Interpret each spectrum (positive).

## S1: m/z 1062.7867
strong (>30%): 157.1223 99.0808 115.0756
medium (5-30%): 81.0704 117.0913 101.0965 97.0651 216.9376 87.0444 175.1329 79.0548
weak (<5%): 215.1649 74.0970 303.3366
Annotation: By mass alone: 157.1223 C9H17O2+, 117.0913 C6H13O2+, 115.0756 C6H11O2+, 101.0965 C6H13O+, 99.0808 C6H11O+, 97.0651 C6H9O+, 87.0444 C4H7O2+, 81.0704 C6H9+, 79.0548 C6H7+. Elutes at 5.7 min.

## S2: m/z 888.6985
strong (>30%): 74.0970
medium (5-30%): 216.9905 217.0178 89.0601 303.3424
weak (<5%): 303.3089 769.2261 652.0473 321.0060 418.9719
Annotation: By mass alone: 89.0601 C4H9O2+, 74.0970 C4H12N+. Elutes at 5.7 min.

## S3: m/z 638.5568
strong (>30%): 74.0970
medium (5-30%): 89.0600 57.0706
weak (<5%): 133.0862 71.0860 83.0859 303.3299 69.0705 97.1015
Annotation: By mass alone: 89.0600 C4H9O2+, 74.0970 C4H12N+. Elutes at 5.9 min.

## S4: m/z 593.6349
strong (>30%): 354.4092 310.3114 [C20H40NO+] 382.4414 [C26H56N+] 593.6342 [C39H81N2O+ (precursor)] 57.0705 [C4H9+]
medium (5-30%): 71.0862 [C5H11+] 74.0968 [C4H12N+] 216.9933 85.1016 [C6H13+] 309.3243 350.8884 206.9282 216.9592 552.4885
Annotation: Composition C39H81N2O+; not identified further. Elutes at 6.5 min.

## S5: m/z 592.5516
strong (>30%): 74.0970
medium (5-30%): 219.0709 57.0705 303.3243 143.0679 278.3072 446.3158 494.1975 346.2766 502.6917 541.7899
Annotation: By mass alone: 74.0970 C4H12N+, 57.0705 C4H9+. Elutes at 6.5 min.

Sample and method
Sample origin: Staphylococcus
Mass spectrometer: Q Exactive HF
Preparation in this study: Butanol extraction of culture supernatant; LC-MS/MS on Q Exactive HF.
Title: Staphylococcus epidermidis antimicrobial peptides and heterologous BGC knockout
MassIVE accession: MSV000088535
